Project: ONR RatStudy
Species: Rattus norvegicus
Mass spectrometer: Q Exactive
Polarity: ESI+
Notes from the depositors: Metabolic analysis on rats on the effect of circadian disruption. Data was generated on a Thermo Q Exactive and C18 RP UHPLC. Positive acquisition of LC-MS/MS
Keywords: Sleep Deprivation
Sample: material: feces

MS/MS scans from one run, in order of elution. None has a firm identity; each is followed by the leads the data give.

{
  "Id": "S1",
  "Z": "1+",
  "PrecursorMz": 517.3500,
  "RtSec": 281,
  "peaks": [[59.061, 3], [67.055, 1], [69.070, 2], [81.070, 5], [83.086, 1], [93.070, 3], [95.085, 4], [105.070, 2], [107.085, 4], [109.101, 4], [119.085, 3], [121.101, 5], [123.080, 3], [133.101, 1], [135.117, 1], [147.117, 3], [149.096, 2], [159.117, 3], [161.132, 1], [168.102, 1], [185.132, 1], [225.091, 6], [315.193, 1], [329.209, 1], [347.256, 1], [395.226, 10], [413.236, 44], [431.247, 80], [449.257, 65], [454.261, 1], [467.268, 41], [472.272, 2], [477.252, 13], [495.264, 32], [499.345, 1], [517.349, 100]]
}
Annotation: Composition C29H50NaO6+; not identified further. This scan alone may not settle the call. Some main peaks are unassigned, so the spectrum may be mixed.

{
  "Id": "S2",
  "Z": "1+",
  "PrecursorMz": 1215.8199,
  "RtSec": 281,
  "peaks": [[60.005, 1], [259.293, 1], [310.122, 1], [314.943, 1], [359.692, 1], [395.226, 17, "C18H35O9+"], [396.230, 4], [413.237, 91, "C18H37O10+"], [414.239, 17], [431.247, 100, "C18H39O11+"], [431.472, 1], [432.251, 17], [449.257, 44], [450.260, 7], [463.886, 1], [467.269, 12], [468.272, 1], [529.326, 1], [545.844, 1], [823.540, 11, "C40H80NaO15+"], [824.553, 4]]
}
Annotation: Ion C60H120NaO22+, likely [2M+Na]+ of C30H60O11; structure open. This ion alone may not settle the call.

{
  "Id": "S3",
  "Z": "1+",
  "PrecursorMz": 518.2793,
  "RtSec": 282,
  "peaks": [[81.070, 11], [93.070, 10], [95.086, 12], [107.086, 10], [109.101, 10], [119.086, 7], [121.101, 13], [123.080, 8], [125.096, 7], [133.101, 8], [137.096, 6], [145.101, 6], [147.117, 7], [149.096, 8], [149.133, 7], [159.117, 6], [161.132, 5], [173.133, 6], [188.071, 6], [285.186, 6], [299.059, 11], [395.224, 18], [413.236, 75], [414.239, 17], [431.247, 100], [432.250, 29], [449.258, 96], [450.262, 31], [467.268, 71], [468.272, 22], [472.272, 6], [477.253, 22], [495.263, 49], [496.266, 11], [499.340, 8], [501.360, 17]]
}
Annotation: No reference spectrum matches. Candidate ion formulas, none certain: C25H44NO8S+ 0.26. By mass alone: 173.133 C13H17+, 161.132 C12H17+, 159.117 C12H15+, 149.133 C11H17+, 149.096 C10H13O+, 147.117 C11H15+, 145.101 C11H13+, 133.101 C10H13+, 121.101 C9H13+, 119.086 C9H11+, 109.101 C8H13+, 107.086 C8H11+, 95.086 C7H11+, 93.070 C7H9+, 81.070 C6H9+.

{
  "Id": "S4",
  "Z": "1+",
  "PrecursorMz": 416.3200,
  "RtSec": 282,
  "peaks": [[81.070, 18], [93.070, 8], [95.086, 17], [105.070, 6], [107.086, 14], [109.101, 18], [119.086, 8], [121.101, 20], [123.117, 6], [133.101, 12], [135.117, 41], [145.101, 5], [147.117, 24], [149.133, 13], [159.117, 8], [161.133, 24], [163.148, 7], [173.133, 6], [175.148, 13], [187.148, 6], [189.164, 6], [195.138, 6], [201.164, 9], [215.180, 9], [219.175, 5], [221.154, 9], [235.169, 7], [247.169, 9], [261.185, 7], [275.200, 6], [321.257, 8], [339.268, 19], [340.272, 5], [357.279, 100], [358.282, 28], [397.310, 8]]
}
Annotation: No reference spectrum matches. No formula scored well. By mass alone: 173.133 C13H17+, 163.148 C12H19+, 161.133 C12H17+, 159.117 C12H15+, 149.133 C11H17+, 147.117 C11H15+, 145.101 C11H13+, 135.117 C10H15+, 133.101 C10H13+, 123.117 C9H15+, 121.101 C9H13+, 119.086 C9H11+, 109.101 C8H13+, 107.086 C8H11+, 105.070 C8H9+, 95.086 C7H11+, 93.070 C7H9+, 81.070 C6H9+.

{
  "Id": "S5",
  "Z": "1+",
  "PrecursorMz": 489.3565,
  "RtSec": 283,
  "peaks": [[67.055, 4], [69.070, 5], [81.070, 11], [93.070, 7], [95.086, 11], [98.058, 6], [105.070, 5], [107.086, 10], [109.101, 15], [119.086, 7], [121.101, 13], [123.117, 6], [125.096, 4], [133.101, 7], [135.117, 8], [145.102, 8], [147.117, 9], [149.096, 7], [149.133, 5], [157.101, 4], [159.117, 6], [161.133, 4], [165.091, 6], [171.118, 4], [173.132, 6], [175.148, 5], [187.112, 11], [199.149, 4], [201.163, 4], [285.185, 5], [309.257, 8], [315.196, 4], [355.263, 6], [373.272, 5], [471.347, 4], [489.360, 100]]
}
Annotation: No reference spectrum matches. No formula scored well. Neutral losses: H2O to 471.347. By mass alone: 173.132 C13H17+, 171.118 C13H15+, 161.133 C12H17+, 159.117 C12H15+, 157.101 C12H13+, 149.133 C11H17+, 147.117 C11H15+, 145.102 C11H13+, 135.117 C10H15+, 133.101 C10H13+, 123.117 C9H15+, 121.101 C9H13+, 119.086 C9H11+, 109.101 C8H13+, 107.086 C8H11+, 105.070 C8H9+, 95.086 C7H11+, 93.070 C7H9+, 81.070 C6H9+, 69.070 C5H9+, 67.055 C5H7+.

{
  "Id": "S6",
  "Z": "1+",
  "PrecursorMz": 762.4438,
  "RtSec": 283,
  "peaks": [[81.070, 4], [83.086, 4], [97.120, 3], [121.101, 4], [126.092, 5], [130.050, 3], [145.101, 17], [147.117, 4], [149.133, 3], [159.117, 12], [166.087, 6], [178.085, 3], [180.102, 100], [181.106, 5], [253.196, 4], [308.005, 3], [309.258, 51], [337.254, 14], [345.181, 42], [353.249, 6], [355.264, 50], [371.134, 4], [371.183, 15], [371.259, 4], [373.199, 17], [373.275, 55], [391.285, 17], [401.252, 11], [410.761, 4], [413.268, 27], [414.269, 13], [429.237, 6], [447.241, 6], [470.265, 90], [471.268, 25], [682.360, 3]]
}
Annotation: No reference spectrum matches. No formula scored well. By mass alone: 159.117 C12H15+, 145.101 C11H13+.

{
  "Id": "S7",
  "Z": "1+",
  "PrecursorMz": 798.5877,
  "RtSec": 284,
  "peaks": [[81.070, 2], [95.086, 2], [107.085, 1], [109.101, 2], [121.101, 1], [135.117, 1], [145.101, 14, "C11H13+"], [147.117, 2], [149.133, 6, "C11H17+"], [159.117, 1], [161.133, 2], [163.148, 2], [199.148, 3], [201.164, 3], [213.164, 2], [215.180, 5, "C16H23+"], [227.144, 1], [227.180, 2], [245.154, 3], [247.168, 1], [255.174, 2], [259.170, 2], [309.257, 60, "C23H33+"], [310.261, 12], [319.242, 4, "C24H31+"], [320.246, 1], [327.268, 2], [337.253, 15, "C24H33O+"], [338.256, 3], [355.264, 49, "C24H35O2+"], [356.267, 10], [373.274, 73, "C24H37O3+"], [374.277, 15], [391.285, 100, "C24H39O4+"], [392.288, 22], [408.312, 1]]
}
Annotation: [2M+NH4]+ of C24H38O4; probably 12-Ketolithocholic acid, CC(CCC(=O)O)C1CCC2C3CCC4CC(O)CCC4(C)C3CC(=O)C12C or a near isomer. Likely class: Steroids and steroid derivatives. This ion alone may not settle the call.

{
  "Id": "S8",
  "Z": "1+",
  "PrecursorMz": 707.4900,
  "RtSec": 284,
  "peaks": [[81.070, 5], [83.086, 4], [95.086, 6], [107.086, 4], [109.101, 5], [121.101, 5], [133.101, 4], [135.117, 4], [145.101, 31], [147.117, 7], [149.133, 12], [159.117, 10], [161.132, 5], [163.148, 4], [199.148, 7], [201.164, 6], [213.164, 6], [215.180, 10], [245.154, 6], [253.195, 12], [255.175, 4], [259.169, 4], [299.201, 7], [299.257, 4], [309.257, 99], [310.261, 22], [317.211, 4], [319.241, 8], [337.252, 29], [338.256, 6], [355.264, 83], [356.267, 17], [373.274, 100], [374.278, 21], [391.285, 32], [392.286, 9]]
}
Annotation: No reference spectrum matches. No formula scored well. By mass alone: 161.132 C12H17+, 159.117 C12H15+, 149.133 C11H17+, 147.117 C11H15+, 145.101 C11H13+, 109.101 C8H13+, 95.086 C7H11+, 81.070 C6H9+.

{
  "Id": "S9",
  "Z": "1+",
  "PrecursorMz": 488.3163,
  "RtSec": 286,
  "peaks": [[67.055, 3, "C5H7+"], [69.070, 5, "C5H9+"], [81.070, 8, "C6H9+"], [93.070, 5, "C7H9+"], [95.086, 9, "C7H11+"], [97.065, 3, "C6H9O+"], [101.071, 3], [105.070, 4, "C8H9+"], [107.086, 9, "C8H11+"], [109.101, 10, "C8H13+"], [119.086, 6, "C9H11+"], [121.101, 8, "C9H13+"], [123.117, 4, "C9H15+"], [125.096, 3, "C8H13O+"], [133.101, 7, "C10H13+"], [135.117, 5, "C10H15+"], [141.073, 3, "C8H13S+"], [145.102, 5, "C11H13+"], [147.117, 7, "C11H15+"], [149.096, 6, "C10H13O+"], [149.133, 5, "C11H17+"], [159.117, 7, "C12H15+"], [161.133, 4, "C12H17+"], [165.091, 5, "C10H13O2+"], [171.117, 4, "C13H15+"], [173.133, 4, "C13H17+"], [175.149, 3, "C13H19+"], [185.132, 3, "C14H17+"], [187.112, 6, "C13H15O+"], [187.148, 3, "C14H19+"], [199.148, 3, "C15H19+"], [201.164, 3, "C15H21+"], [301.177, 3, "C17H26NaO3+"], [315.195, 3], [453.335, 3], [488.317, 100, "C27H47NNaO3S+ precursor"]]
}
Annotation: Tentative composition C27H47NNaO3S+. This ion alone may not settle the call.

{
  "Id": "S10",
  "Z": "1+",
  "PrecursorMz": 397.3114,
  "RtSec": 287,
  "peaks": [[57.071, 10, "C4H9+"], [69.070, 21, "C5H9+"], [71.086, 10, "C5H11+"], [81.070, 57, "C6H9+"], [83.086, 21, "C6H11+"], [93.070, 32, "C7H9+"], [95.086, 60, "C7H11+"], [105.070, 30, "C8H9+"], [107.086, 45, "C8H11+"], [109.101, 61, "C8H13+"], [119.086, 25, "C9H11+"], [121.101, 42, "C9H13+"], [123.117, 19, "C9H15+"], [131.086, 19, "C10H11+"], [133.101, 44, "C10H13+"], [135.117, 39, "C10H15+"], [143.086, 15, "C11H11+"], [145.101, 39, "C11H13+"], [147.117, 37, "C11H15+"], [149.133, 15, "C11H17+"], [157.101, 23, "C12H13+"], [159.117, 41, "C12H15+"], [161.133, 35, "C12H17+"], [171.117, 19, "C13H15+"], [183.117, 17, "C14H15+"], [201.164, 21, "C15H21+"], [213.164, 21, "C16H21+"], [215.180, 16, "C16H23+"], [241.195, 15, "C18H25+"], [255.211, 21, "C19H27+"], [269.190, 17, "C19H25O+"], [315.230, 23, "C21H31O2+ (loss of C6H10)"], [357.167, 17], [357.204, 62], [379.303, 39], [397.310, 100, "C27H41O2+ precursor"]]
}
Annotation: Composition C27H41O2+; not identified further. Likely class: Steroids and steroid derivatives.
Candidates, with the chance of each: 22% 3beta,7alpha-Dihydroxy-5-cholestenoate, CC(CCCC(C)C1CCC2C3C(O)C=C4CC(O)CCC4(C)C3CCC12C)C(=O)O as [M+H-2H2O]+; 4% CC(CCCC(C)C1CCC2C3C=CC4=CC(O)CCC4(C)C3CCC12C)C(=O)O as [M+H-H2O]+; 4% 3beta,4beta-dihydroxycholest-5-en-26-oate, CC(CCCC(C)C1CCC2C3CC=C4C(O)C(O)CCC4(C)C3CCC12C)C(=O)O as [M+H-2H2O]+; 70% none of these

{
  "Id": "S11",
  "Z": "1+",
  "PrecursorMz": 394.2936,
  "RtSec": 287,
  "peaks": [[59.061, 23], [67.055, 15, "C5H7+"], [81.070, 43, "C6H9+"], [83.086, 20, "C6H11+"], [93.070, 26, "C7H9+"], [95.086, 53, "C7H11+"], [101.060, 15, "C5H9O2+"], [105.070, 16, "C8H9+"], [107.086, 31, "C8H11+"], [109.101, 36, "C8H13+"], [119.086, 22, "C9H11+"], [121.101, 32, "C9H13+"], [133.101, 22, "C10H13+"], [135.117, 31, "C10H15+"], [143.086, 22, "C11H11+"], [145.101, 33, "C11H13+"], [147.117, 48, "C11H15+"], [149.133, 20, "C11H17+"], [157.101, 15, "C12H13+"], [159.117, 18, "C12H15+"], [161.133, 35, "C12H17+"], [169.101, 16, "C13H13+"], [171.117, 15, "C13H15+"], [175.148, 18, "C13H19+"], [201.164, 15, "C15H21+"], [215.180, 29, "C16H23+"], [216.183, 21], [225.164, 16], [257.226, 15, "C19H29+"], [311.265, 45], [329.275, 41], [339.264, 19], [357.274, 100], [358.281, 29], [375.281, 43], [377.286, 20]]
}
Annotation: Tentative composition C23H40NO4+.

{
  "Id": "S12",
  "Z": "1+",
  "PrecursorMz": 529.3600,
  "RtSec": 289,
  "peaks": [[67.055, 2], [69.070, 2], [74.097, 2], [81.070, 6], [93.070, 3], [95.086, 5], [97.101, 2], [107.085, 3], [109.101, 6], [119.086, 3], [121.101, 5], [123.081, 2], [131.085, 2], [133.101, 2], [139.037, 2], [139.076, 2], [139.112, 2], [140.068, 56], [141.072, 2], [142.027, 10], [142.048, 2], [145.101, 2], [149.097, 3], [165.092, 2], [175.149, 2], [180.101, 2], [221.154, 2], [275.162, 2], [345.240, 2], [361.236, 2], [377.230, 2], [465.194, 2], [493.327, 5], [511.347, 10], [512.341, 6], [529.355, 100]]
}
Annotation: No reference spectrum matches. No formula scored well. By mass alone: 149.097 C10H13O+, 121.101 C9H13+, 119.086 C9H11+, 109.101 C8H13+, 95.086 C7H11+, 93.070 C7H9+, 81.070 C6H9+.

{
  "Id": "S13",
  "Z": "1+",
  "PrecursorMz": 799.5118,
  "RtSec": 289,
  "peaks": [[337.253, 1], [355.264, 16, "C24H35O2+"], [356.267, 6], [373.274, 13, "C24H37O3+"], [374.278, 4], [408.311, 5], [409.315, 2], [411.251, 100], [412.255, 22]]
}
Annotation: Tentative composition C48H72NaO8+.

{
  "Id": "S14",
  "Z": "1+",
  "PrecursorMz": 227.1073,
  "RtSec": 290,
  "peaks": [[55.055, 4, "C4H7+"], [69.070, 8, "C5H9+"], [81.070, 7, "C6H9+"], [83.086, 5], [91.054, 18, "C7H7+"], [95.086, 10, "C7H11+"], [97.101, 5], [105.070, 5, "C8H9+"], [107.086, 6, "C8H11+"], [109.101, 9], [117.070, 30, "C9H9+"], [121.065, 12, "C8H9O+"], [121.101, 8], [129.070, 8, "C10H9+ (loss of C5H6O2)"], [131.086, 5, "C10H11+ (loss of C5H4O2)"], [135.044, 5, "C8H7O2+ (loss of C7H8)"], [135.081, 13, "C9H11O+ (loss of C6H4O)"], [135.117, 6], [141.057, 7], [143.085, 6, "C11H11+ (loss of C4H4O2)"], [149.060, 23, "C9H9O2+ (loss of C6H6)"], [149.133, 6], [150.062, 16], [151.148, 6], [156.062, 7], [161.970, 5], [162.007, 4], [162.062, 6], [167.085, 7, "C13H11+ (loss of C2H4O2)"], [184.025, 6], [189.044, 6], [191.180, 6], [196.093, 7], [205.098, 9], [212.084, 4, "C14H12O2+•"], [227.107, 100, "C15H15O2+ precursor"]]
}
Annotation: Tentative composition C15H15O2+.
Candidates for C15H14O2 [M+H]+, with the chance of each: 25% Pinosylvin methyl ether, COc1cc(O)cc(C=Cc2ccccc2)c1; 4% 3-(1-phenylprop-2-enyl)benzene-1,2-diol, C=CC(c1ccccc1)c1cccc(O)c1O; 3% 4-[(1S)-1-phenylprop-2-enyl]benzene-1,3-diol, C=CC(c1ccccc1)c1ccc(O)cc1O; 68% none of these

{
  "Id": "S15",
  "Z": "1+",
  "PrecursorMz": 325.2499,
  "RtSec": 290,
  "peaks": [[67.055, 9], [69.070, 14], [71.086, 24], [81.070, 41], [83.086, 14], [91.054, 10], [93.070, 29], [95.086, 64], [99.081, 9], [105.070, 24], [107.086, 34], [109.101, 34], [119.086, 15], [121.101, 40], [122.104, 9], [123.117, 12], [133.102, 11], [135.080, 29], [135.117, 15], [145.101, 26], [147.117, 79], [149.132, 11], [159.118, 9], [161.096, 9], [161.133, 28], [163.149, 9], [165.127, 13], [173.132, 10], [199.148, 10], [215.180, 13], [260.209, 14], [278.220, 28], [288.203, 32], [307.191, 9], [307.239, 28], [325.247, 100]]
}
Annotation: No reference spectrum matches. Candidate ion formulas, none certain: C18H33N2O3+ 0.36. Neutral losses: H2O to 307.239. By mass alone: 173.132 C13H17+, 163.149 C12H19+, 161.133 C12H17+, 159.118 C12H15+, 149.132 C11H17+, 147.117 C11H15+, 145.101 C11H13+, 135.117 C10H15+, 133.102 C10H13+, 123.117 C9H15+, 121.101 C9H13+, 119.086 C9H11+, 109.101 C8H13+, 107.086 C8H11+, 105.070 C8H9+, 95.086 C7H11+, 93.070 C7H9+, 91.054 C7H7+, 83.086 C6H11+, 81.070 C6H9+, 71.086 C5H11+, 69.070 C5H9+, 67.055 C5H7+.

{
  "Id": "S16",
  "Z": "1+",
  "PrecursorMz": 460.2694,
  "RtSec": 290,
  "peaks": [[69.034, 3], [81.070, 2], [83.049, 1], [85.029, 1], [88.076, 1], [95.086, 2], [107.086, 5, "C8H11+"], [109.065, 1], [109.101, 2], [111.044, 2], [119.086, 100, "C9H11+"], [120.089, 9], [121.101, 1], [124.076, 1], [129.055, 3], [133.065, 2], [135.081, 25, "C9H11O+"], [135.117, 1], [136.084, 2], [145.101, 1], [147.065, 2], [149.096, 9, "C10H13O+"], [150.100, 1], [159.117, 1], [166.123, 2], [189.128, 1], [281.138, 3], [355.263, 1], [415.212, 3], [425.301, 2], [442.332, 23], [443.336, 8]]
}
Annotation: Ion C26H38NO6+, likely [M+NH4]+ of C26H34O6; structure open. This scan alone may not settle the call.
